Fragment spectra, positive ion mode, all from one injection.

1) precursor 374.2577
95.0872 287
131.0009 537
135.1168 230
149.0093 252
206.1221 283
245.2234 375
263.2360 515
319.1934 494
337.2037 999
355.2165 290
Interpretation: Fragments with one fitting formula: 135.1168 C10H15+. RT 658 s.

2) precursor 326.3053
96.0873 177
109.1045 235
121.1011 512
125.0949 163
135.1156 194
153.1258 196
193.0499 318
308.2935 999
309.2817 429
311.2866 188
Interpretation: The ion is C20H40NO2+. Some main peaks are unassigned, so the spectrum may be mixed. RT 660 s.

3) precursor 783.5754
159.1128 70
215.1802 49
247.1697 71 C16H23O2+
337.2514 107 C24H33O+
355.2630 999 C24H35O2+
356.2666 271
357.2778 429 C24H37O2+
358.2810 71
373.2741 59 C24H37O3+
729.5450 89 C48H73O5+ (loss of 3 H2O)
Interpretation: [M+H]+ of C48H78O8; a weak lead is CC(CCC(=O)O)C1CCC2C3C(O)CC4CC(OC(=O)CCC(C)C5CCC6C7C(O)CC8CC(O)CCC8(C)C7CC(O)C56C)CCC4(C)C3CCC12C or something close to it. RT 646 s.
Ranked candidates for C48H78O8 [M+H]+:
- CC(CCC(=O)O)C1CCC2C3C(O)CC4CC(OC(=O)CCC(C)C5CCC6C7C(O)CC8CC(O)CCC8(C)C7CC(O)C56C)CCC4(C)C3CCC12C 0.24
- CC(CCC(=O)OC1CCC2(C)C(C1)CC(O)C1C2CC(O)C2(C)C(C(C)CCC(=O)O)CCC12)C1CCC2C3CCC4CC(O)CCC4(C)C3CC(O)C12C 0.12
- CC(CCC(=O)OC1CCC2(C)C(C1)CC(O)C1C2CC(O)C2(C)C(C(C)CCC(=O)O)CCC12)C1CCC2C3C(O)CC4CC(O)CCC4(C)C3CCC12C 0.07
- none of these 0.57

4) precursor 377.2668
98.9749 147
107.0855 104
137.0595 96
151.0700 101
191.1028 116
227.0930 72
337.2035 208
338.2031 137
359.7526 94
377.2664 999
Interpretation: The ion is C21H38NaO4+. This ion alone may not settle the call. RT 660 s.

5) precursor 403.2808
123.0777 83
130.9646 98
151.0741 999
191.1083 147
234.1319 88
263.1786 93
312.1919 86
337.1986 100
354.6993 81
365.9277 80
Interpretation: No annotation. RT 665 s.

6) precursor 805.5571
355.2596 144 C22H36NaO2+
357.2783 66 C24H37O2+
358.2832 70
373.2758 59
397.2708 69
425.1955 56 C25H29O6+
431.2784 113 C26H39O5+
432.2778 69
702.2994 50
805.5585 999 precursor
Interpretation: Tentative composition C48H78NaO8+. This ion alone may not settle the call. RT 656 s.

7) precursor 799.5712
245.1561 54
259.1704 46
337.2535 90
353.2476 59 C24H33O2+
355.2620 999 C24H35O2+
356.2663 348
373.2763 115
538.5174 44
709.5125 55
727.5281 78 C48H71O5+ (loss of H8O4)
Interpretation: C48H79O9+; most likely C48H78O9 as [M+H]+. No structure assigned. A better scan would help confirm this. RT 643 s.
Ranked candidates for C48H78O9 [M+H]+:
- CC(CCC(=O)OC1CCC2(C)C(C1)CC(O)C1C2CC(O)C2(C)C(C(C)CCC(=O)O)CCC12)C1CCC2C3C(O)CC4CC(O)CCC4(C)C3CC(O)C12C 0.39
- CC(CCC(=O)OC(=O)CCC(C)C1CCC2C3C(O)CC4CC(O)CCC4(C)C3CC(O)C12C)C1CCC2C3C(O)CC4CC(O)CCC4(C)C3CC(O)C12C 0.06
- none of these 0.55

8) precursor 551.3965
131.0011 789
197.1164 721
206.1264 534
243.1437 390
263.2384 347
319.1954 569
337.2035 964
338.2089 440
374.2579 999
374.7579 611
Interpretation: Tentative composition C31H56N2O4P+. This ion alone may not settle the call. RT 659 s.

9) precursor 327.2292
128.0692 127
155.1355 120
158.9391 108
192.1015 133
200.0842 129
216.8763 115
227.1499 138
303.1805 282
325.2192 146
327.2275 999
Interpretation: Tentative composition C20H32NaO2+. A better scan would help confirm this. Some main peaks are unassigned, so the spectrum may be mixed. RT 673 s.

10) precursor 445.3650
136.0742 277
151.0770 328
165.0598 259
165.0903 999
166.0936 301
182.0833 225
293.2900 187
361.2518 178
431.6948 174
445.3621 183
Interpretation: Tentative composition C29H49O3+. A better scan would help confirm this. Some main peaks are unassigned, so the spectrum may be mixed. RT 679 s.

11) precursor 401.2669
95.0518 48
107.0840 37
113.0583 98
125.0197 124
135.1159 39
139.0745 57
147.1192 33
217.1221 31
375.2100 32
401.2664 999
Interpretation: Tentative composition C25H37O4+. A better scan would help confirm this. RT 692 s.

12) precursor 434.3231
149.1290 93
151.0752 999 C9H11O2+
152.0780 154
159.1119 90
177.0909 93 C11H13O2+
178.0901 123
203.1048 92
218.1263 88
321.2362 141
434.3190 285 precursor
Interpretation: Tentative composition C24H45NNaO4+. This ion alone may not settle the call. RT 647 s.

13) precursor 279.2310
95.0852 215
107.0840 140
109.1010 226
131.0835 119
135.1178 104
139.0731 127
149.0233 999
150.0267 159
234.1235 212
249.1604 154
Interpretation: Tentative composition C18H31O2+. Some main peaks are unassigned, so the spectrum may be mixed. RT 667 s.

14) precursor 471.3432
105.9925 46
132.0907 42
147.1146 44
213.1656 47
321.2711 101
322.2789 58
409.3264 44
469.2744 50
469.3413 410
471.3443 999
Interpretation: Unassigned. RT 648 s.

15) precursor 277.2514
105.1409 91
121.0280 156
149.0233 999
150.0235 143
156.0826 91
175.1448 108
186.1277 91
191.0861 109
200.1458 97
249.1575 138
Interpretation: Tentative composition C19H33O+. A better scan would help confirm this. Some main peaks are unassigned, so the spectrum may be mixed. RT 650 s.

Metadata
Listed for the study as a whole: Homo sapiens, Rattus norvegicus
Instrument: maXis
Preparation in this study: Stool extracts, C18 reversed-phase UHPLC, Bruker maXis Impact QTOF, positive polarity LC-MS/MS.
Sample: method: C18 RP-UHPLC, positive mode, Bruker maXis Impact; material: stool
Title: Global Stool Dataset - C18-LC-MS/MS Positive polarity
Keywords: Stool
MassIVE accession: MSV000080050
